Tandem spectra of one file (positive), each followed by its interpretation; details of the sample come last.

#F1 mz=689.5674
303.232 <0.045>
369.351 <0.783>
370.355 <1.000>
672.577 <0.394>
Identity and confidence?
Ion formula C41H78NaO6+; adduct and structure open. Another ion of the same compound would help confirm this. Retention time: 9.2 min.

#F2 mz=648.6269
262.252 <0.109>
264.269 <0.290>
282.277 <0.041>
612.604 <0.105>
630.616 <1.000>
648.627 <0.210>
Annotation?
A weak lead: Cer 42:2;O2, C42H81NO3, [M+H]+. Retention time: 8.6 min.
Assigned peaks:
648.627 C42H82NO3+ precursor
630.616 C42H80NO2+ (H2O lost)
264.269 C18H34N+
262.252 C18H32N+

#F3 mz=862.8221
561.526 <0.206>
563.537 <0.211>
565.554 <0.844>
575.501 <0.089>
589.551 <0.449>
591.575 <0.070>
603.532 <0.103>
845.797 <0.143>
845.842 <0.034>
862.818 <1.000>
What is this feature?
Tentative composition C55H108NO5+. Another ion of the same compound would help confirm this. Retention time: 11.0 min.
Assigned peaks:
862.818 C55H108NO5+ precursor
845.797 C55H105O5+ (NH3 lost)
591.575 C39H75O3+
565.554 C37H73O3+
561.526 C37H69O3+

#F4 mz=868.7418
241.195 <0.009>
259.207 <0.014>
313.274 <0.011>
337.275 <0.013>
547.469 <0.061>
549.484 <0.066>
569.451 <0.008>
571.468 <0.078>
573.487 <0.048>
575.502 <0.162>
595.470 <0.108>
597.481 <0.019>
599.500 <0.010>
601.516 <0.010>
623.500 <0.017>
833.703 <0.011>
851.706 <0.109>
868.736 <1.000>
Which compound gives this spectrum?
Ion formula C55H98NO6+; adduct and structure open. Retention time: 9.9 min.

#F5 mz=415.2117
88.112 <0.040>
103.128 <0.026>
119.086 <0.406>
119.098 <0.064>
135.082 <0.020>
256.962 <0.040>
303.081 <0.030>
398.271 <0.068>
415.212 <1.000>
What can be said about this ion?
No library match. Formula: undetermined. Low-mass fragments fit 119.086 C9H11+, 88.112 C5H14N+. Retention time: 10.0 min.

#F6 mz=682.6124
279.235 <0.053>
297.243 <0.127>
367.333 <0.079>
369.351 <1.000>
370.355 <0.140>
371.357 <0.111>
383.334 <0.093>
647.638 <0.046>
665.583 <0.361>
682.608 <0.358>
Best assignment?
Likely the lipid CE 18:2;O (C45H76O3, [M+NH4]+). A better scan would help confirm this. Retention time: 9.7 min.
Assigned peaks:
682.608 C45H80NO3+ precursor
369.351 C27H45+
297.243 C18H33O3+

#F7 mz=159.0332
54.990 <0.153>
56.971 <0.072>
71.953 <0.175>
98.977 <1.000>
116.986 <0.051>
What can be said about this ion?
Reads as inorganic or metal-containing ion. Retention time: 9.9 min.

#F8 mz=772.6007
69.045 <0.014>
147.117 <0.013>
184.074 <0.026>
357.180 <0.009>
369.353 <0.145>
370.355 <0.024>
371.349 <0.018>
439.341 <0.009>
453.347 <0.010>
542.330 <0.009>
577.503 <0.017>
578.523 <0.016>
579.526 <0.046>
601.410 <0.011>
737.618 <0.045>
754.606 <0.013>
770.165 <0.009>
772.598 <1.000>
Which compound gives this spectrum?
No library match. Formula: undetermined. Low-mass fragments fit 147.117 C11H15+, 69.045 C3H5N2+. Retention time: 8.1 min.

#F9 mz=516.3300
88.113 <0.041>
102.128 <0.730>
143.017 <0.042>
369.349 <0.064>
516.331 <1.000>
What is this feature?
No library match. Formula: undetermined. Low-mass fragments fit 102.128 C6H16N+, 88.113 C5H14N+. Retention time: 11.2 min.

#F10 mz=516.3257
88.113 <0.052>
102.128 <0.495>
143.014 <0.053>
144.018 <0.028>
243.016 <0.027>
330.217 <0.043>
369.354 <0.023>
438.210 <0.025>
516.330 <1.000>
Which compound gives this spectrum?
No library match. Formula: undetermined. Low-mass fragments fit 102.128 C6H16N+, 88.113 C5H14N+. Retention time: 16.0 min.

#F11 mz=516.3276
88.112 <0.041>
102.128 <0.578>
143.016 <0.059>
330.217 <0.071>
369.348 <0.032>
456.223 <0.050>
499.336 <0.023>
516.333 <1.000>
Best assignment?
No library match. Formula: undetermined. Low-mass fragments fit 102.128 C6H16N+, 88.112 C5H14N+. Retention time: 12.7 min.

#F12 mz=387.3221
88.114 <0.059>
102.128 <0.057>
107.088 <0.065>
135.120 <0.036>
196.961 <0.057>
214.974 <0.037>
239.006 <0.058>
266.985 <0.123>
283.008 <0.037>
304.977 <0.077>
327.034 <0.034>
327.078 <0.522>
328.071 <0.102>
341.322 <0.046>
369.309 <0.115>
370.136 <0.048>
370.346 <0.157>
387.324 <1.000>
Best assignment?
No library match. Formula: undetermined. Low-mass fragments fit 102.128 C6H16N+. Retention time: 12.5 min.

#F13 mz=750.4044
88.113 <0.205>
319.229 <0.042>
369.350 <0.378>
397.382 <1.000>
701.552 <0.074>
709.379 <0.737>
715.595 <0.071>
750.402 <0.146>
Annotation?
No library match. Tentative formulas, best first: C39H60NO13+ (77% of fragment height). Low-mass fragments fit 88.113 C5H14N+. Retention time: 9.1 min.

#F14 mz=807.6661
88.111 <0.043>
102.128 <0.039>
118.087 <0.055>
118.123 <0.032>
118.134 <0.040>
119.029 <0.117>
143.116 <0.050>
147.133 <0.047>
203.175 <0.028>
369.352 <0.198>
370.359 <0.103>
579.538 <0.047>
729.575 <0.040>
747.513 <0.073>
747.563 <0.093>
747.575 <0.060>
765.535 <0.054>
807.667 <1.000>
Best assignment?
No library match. Formula: undetermined. Low-mass fragments fit 118.134 C5H16N3+, 118.123 C6H16NO+, 118.087 C5H12NO2+, 102.128 C6H16N+, 88.111 C5H14N+. Retention time: 9.2 min.

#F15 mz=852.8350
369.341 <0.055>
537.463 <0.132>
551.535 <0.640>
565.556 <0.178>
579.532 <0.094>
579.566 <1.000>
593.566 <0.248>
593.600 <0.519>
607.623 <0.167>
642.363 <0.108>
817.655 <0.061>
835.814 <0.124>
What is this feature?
Tentative composition C54H110NO5+. Retention time: 11.3 min.

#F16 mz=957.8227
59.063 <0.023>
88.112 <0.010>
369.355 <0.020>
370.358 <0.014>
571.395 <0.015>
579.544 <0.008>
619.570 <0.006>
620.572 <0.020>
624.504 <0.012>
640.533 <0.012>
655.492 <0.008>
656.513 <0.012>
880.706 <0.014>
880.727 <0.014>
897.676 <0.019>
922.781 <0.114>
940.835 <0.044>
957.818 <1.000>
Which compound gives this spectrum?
Tentative composition C59H109N2O7+. Another ion of the same compound would help confirm this. Retention time: 9.8 min.

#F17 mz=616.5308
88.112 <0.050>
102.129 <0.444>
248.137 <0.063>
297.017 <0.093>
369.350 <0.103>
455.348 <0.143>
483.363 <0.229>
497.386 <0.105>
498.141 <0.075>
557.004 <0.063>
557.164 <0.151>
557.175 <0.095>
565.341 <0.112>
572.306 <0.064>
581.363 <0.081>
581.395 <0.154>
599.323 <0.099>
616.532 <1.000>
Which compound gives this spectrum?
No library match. Formula: undetermined. Low-mass fragments fit 102.129 C6H16N+, 88.112 C5H14N+. Retention time: 12.3 min.

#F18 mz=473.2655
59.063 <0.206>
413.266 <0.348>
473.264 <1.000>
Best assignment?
Tentative composition C27H33N6O2+. Retention time: 10.0 min.

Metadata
Source: Rattus norvegicus
Study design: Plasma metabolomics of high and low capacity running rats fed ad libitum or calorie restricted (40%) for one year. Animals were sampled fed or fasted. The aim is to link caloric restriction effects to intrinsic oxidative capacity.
Genotype: high capacity runner
Feeding state: Fast
Treatment: caloric restriction 40%
Time: 52 weeks of diet
Method: reversed phase LC-QTOF
Material: plasma
Dataset: Metabolomics Workbench ST000758 - GNPS - Effects of caloric restriction in HCR/LCR rats
Repository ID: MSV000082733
